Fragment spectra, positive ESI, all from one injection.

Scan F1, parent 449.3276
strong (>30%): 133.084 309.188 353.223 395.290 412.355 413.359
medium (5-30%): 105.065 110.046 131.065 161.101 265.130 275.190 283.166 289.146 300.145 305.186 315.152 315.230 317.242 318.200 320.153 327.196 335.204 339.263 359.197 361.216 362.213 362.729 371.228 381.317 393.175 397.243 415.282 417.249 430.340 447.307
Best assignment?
Precursor loses 3 H2O to 395.290. Small ions: 105.065 C3H9N2O2+. No confident formula. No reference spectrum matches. Elutes at 22.7 min.

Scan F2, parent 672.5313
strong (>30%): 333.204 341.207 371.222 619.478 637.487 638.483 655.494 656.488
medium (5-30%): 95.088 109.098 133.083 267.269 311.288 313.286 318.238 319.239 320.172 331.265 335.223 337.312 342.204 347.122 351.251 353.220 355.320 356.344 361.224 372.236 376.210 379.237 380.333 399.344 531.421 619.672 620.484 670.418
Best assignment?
Precursor loses NH3 to 655.494, H2O + NH3 to 637.487. No confident formula. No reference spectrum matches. Elutes at 22.8 min.

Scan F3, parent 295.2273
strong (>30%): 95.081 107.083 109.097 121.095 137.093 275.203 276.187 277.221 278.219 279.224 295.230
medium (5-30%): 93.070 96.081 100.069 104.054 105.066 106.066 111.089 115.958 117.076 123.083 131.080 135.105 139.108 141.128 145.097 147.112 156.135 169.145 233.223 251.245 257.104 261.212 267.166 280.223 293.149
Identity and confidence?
Small ions: 141.128 C9H17O+, 93.070 C7H9+. No confident formula. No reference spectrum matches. Elutes at 22.8 min.

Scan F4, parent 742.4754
strong (>30%): 383.329 [C27H43O+]
medium (5-30%): 365.317 [C27H41+] 384.332 385.335 603.529 604.531 740.518
weak (<5%): 97.025 99.074 325.113 366.323 401.331
Best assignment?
Likely formula C39H64O12 ([M+NH4]+, ion C39H68NO12+). Estimated probability 0.83. Elutes at 23.0 min.
Candidates for C39H64O12 [M+NH4]+, with the chance of each: 1-Hydroxyvitamin D3 cellobioside, C=C1C(=CC=C2CCCC3(C)C2CCC3C(C)CCCC(C)C)CC(OC2OC(CO)C(OC3OC(CO)C(O)C(O)C3O)C(O)C2O)CC1O (24%) | something else (76%)

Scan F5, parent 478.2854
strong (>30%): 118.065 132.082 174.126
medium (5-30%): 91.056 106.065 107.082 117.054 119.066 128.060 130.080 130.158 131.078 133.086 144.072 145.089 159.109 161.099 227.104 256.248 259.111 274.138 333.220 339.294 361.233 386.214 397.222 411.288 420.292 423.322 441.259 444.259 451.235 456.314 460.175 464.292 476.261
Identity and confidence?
Small ions: 130.158 C8H20N+, 118.065 C8H8N+, 117.054 C5H9O3+, 106.065 C7H8N+. No confident formula. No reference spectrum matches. Elutes at 23.0 min.

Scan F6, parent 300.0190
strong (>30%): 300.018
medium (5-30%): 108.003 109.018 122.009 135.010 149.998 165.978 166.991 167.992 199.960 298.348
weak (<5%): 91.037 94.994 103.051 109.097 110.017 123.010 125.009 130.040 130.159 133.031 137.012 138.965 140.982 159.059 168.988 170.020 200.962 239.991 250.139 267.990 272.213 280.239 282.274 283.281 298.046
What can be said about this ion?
Precursor loses CH4O to 267.990. Small ions: 91.037 C3H7O3+. No confident formula. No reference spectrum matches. Elutes at 23.1 min.

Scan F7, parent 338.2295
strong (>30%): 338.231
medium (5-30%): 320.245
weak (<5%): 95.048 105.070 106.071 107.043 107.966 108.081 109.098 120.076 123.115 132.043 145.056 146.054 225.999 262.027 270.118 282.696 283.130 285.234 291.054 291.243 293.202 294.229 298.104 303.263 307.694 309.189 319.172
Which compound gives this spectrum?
Small ions: 108.081 C7H10N+, 105.070 C8H9+. No confident formula. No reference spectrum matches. Elutes at 23.2 min.

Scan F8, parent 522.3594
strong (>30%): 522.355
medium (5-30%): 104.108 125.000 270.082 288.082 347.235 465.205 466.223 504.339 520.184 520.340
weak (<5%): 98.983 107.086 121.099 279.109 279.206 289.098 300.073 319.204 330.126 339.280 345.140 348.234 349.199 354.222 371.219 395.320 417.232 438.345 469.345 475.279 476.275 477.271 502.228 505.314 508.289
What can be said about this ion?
Best ion formula, uncertain: C26H53NO7P+. Elutes at 23.2 min.

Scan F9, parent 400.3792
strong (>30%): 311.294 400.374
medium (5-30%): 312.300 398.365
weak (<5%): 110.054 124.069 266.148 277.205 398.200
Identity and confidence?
Candidate ion formulas, none certain: C24H50NO3+ (38% of fragment height). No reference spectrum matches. Elutes at 23.3 min.

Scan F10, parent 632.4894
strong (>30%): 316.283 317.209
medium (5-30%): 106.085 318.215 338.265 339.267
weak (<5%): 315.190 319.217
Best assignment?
Small ions: 106.085 C4H12NO2+. Candidate ion formulas, none certain: C33H66N3O8+ (100% of fragment height). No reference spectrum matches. Elutes at 23.4 min.

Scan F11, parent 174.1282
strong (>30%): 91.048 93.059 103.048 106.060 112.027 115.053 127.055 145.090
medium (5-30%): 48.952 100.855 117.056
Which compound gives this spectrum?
Best ion formula, uncertain: C12H16N+. Much of the strong signal is not assigned to this ion. Elutes at 23.4 min.

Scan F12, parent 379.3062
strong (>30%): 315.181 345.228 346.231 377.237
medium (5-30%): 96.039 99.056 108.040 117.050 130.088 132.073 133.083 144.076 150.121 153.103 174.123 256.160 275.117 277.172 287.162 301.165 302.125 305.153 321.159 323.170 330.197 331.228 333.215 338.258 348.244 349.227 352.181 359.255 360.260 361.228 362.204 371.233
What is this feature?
Small ions: 153.103 C8H13N2O+, 99.056 C4H7N2O+. No confident formula. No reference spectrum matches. Elutes at 23.5 min.

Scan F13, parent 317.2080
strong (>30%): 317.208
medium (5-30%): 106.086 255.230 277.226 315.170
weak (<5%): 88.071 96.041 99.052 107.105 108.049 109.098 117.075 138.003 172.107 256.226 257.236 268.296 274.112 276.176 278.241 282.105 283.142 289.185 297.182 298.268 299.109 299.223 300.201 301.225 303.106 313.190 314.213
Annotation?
Best ion formula, uncertain: C18H30NaO3+. This ion alone may not settle the call. Elutes at 23.6 min.

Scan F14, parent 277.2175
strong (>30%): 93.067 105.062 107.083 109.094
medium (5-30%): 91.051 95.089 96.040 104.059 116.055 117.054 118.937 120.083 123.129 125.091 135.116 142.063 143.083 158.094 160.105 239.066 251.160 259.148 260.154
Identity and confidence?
Composition C18H29O2+; not identified further. This ion alone may not settle the call. Much of the strong signal is not assigned to this ion. Elutes at 23.6 min.

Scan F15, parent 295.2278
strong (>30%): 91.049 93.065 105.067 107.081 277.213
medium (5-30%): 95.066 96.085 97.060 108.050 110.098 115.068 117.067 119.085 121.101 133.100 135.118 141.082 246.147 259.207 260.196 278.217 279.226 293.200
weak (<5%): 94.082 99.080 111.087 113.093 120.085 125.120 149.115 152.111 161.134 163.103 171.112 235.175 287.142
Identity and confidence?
Composition C18H31O3+; not identified further. Much of the strong signal is not assigned to this ion. Elutes at 23.6 min.

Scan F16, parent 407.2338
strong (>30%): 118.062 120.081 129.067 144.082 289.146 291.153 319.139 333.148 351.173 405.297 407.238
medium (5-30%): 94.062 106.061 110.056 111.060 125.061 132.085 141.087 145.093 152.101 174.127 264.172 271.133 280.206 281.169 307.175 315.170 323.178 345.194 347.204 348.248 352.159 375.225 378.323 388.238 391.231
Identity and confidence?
Small ions: 174.127 C12H16N+, 120.081 C8H10N+. No confident formula. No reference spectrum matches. Elutes at 23.7 min.

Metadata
MS platform: micrOTOF-Q II
Preparation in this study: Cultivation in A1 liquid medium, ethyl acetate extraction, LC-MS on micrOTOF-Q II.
Sample: method: micrOTOF-Q II; medium: A1 liquid medium; extract: ethyl acetate; run type: medium control; material: bacterial culture extract
Project: Marine Bacteria from Sao / Brazil
